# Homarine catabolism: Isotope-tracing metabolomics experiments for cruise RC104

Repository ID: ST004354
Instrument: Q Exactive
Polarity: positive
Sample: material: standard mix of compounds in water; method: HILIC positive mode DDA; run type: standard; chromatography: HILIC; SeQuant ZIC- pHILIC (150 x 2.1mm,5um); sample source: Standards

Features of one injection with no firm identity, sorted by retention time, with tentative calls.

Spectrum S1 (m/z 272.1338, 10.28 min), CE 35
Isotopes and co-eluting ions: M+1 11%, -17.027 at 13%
57.034 23 C3H5O+
69.034 5 C4H5O+
75.045 33 C3H7O2+
85.029 32 C4H5O2+
93.055 100 C3H9O3+
97.029 8 C5H5O2+
127.039 8 C6H7O3+
145.049 13 C6H9O4+
216.124 5
255.108 6 C9H19O8+ loss of NH3
-> Tentatively 2-(alpha-galactosyl)glycerol, OCC(CO)OC1OC(CO)C(O)C(O)C1O or a related isomer (C9H18O8, [M+NH4]+).
Chance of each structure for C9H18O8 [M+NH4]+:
2-(alpha-galactosyl)glycerol, OCC(CO)OC1OC(CO)C(O)C(O)C1O, p=0.59
OCC(O)COC1OC(CO)C(O)C(O)C1O, p=0.19
not listed, p=0.22

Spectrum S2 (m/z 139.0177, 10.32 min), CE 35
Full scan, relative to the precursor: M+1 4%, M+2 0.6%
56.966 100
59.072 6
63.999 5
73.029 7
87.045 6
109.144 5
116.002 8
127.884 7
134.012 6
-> Reads as inorganic or metal-containing ion. This scan alone may not settle the call.

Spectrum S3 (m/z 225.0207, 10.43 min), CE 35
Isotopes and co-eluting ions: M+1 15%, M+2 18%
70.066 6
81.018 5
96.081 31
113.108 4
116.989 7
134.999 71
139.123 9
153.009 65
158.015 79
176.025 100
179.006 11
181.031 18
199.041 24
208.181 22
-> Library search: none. No formula scored well. Losses from the precursor: CO2 to 181.031.

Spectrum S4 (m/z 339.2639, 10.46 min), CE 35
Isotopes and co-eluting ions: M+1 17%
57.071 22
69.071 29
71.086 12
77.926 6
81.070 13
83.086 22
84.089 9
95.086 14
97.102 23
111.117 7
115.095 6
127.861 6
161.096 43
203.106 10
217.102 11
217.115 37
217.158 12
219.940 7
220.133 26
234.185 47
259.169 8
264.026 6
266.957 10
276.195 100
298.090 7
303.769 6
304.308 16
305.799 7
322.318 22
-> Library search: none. No formula scored well. Fragments with one fitting formula: 161.096 C11H13O+, 111.117 C8H15+, 97.102 C7H13+, 95.086 C7H11+, 83.086 C6H11+, 81.070 C6H9+.

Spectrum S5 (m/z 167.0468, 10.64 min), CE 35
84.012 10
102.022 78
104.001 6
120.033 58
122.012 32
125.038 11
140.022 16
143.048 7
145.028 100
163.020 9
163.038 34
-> Tentative composition C7H12KO2+. Another ion of the same compound would help confirm this. Some main peaks are unassigned, so the spectrum may be mixed. The spectrum may be mixed.

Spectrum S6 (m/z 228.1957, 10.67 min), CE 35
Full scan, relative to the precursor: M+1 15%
55.055 9 C4H7+
67.055 16 C5H7+
69.071 6 C5H9+
71.050 17 C4H7O+
79.055 5 C6H7+
79.082 5
81.071 34 C6H9+
83.086 25 C6H11+
93.070 6 C7H9+
95.050 25 C6H7O+
95.086 62 C7H11+
97.102 17 C7H13+
99.081 5 C6H11O+
105.045 6
107.086 5 C8H11+
109.102 35 C8H13+
119.086 8 C9H11+
129.091 6 C7H13O2+ loss of C6H13N
133.101 11 C10H13+ loss of C3H13NO2
136.996 7
137.096 5
137.997 10
141.001 100
156.008 7
158.027 9
161.013 6
166.159 10 C11H20N+ loss of C2H6O2
170.027 67
172.034 4
175.148 34 C13H19+ loss of 2 H2O + NH3
179.024 9
193.159 24 C13H21O+ loss of H2O + NH3
209.172 4
211.169 9 C13H23O2+ loss of NH3
212.164 7
228.196 16 C13H26NO2+ precursor
-> Composition C13H26NO2+; not identified further.

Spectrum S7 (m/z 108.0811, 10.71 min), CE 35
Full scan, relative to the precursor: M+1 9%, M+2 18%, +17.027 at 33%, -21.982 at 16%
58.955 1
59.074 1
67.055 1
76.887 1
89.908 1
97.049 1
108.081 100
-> Tentative composition C7H10N+. This scan alone may not settle the call.

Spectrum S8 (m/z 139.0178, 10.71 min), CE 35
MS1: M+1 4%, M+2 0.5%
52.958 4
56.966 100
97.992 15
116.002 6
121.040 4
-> Probably not a sample metabolite as such: calcium adduct ion, CaC4H7N2O+.

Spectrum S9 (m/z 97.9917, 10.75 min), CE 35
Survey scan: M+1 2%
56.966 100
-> Reads as inorganic or metal-containing ion. This scan alone may not settle the call.

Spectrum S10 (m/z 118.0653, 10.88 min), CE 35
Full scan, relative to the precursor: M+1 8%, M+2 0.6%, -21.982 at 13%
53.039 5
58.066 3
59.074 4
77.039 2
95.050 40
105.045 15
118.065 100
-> Tentative composition C8H8N+.

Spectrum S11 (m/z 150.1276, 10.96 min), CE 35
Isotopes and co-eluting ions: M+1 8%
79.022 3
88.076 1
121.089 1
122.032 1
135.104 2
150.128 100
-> Tentative composition C10H16N+.

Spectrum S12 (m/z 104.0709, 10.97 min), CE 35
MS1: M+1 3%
57.034 30 C3H5O+ loss of CH5NO
58.066 32 C3H8N+ loss of CH2O2
60.082 5 C3H10N+ loss of CO2
62.930 7
63.978 4
69.040 4
75.030 5
75.089 5
75.102 5
86.061 100 C4H8NO+ loss of H2O
104.071 100 C4H10NO2+ precursor
-> Likely 3-aminoisobutanoic acid, CC(CN)C(=O)O (C4H9NO2, [M+H]+).
Chance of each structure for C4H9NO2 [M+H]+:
3-aminoisobutanoic acid, CC(CN)C(=O)O, p=0.79
not listed, p=0.21

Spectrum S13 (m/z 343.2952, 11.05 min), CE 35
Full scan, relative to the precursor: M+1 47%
57.071 4 C4H9+
163.075 5 C10H11O2+
240.232 100 C15H30NO+
-> Tentative composition C19H39N2O3+. Likely class: Carboxylic acids and derivatives.

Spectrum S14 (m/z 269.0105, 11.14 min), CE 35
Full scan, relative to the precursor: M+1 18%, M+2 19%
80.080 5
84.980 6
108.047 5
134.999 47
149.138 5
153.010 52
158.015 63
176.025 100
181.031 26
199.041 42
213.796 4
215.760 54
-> Reads as metal adduct ion.

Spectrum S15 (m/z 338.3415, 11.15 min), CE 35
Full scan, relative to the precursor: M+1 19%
55.055 8 C4H7+
57.071 21 C4H9+
67.055 5 C5H7+
69.071 32 C5H9+
71.086 16 C5H11+
72.081 4 C4H10N+
81.070 14 C6H9+
83.086 29 C6H11+
85.102 7 C6H13+
86.061 6 C4H8NO+
93.070 6 C7H9+
95.086 16 C7H11+
97.065 10 C6H9O+
97.102 24 C7H13+
100.076 11 C5H10NO+
107.086 8 C8H11+
109.101 10 C8H13+
111.081 7 C7H11O+
111.117 12 C8H15+
114.092 11 C6H12NO+
121.101 9 C9H13+
123.117 4 C9H15+
125.096 5 C8H13O+
125.133 4 C9H17+
128.107 6 C7H14NO+
135.117 15 C10H15+
139.112 3 C9H15O+
149.133 9 C11H17+
163.148 3 C12H19+
177.163 3 C13H21+
266.957 3
288.939 3
290.090 3
303.304 12 C22H39+ loss of H2O + NH3
321.315 22 C22H41O+ loss of NH3
338.341 100 C22H44NO+ precursor
-> Probably FA 22:1 amide, C22H43NO, as [M+H]+.

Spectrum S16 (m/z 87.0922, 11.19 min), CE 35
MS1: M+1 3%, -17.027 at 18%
70.066 100 C4H8N+ loss of NH3
87.092 21 C4H11N2+ precursor
-> Ion C4H11N2+, likely [M+H]+ of C4H10N2; structure open.
Chance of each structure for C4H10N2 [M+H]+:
2-methylprop-1-ene-1,1-diamine, CC(C)=C(N)N, p=0.11
1-imino-2-methylpropan-2-amine, CC(C)(N)C=N, p=0.04
but-3-ene-1,1-diamine, C=CCC(N)N, p=0.04
2-(methylideneamino)propan-2-amine, C=NC(C)(C)N, p=0.04
pyrrolidin-3-amine, NC1CCNC1, p=0.03
not listed, p=0.74
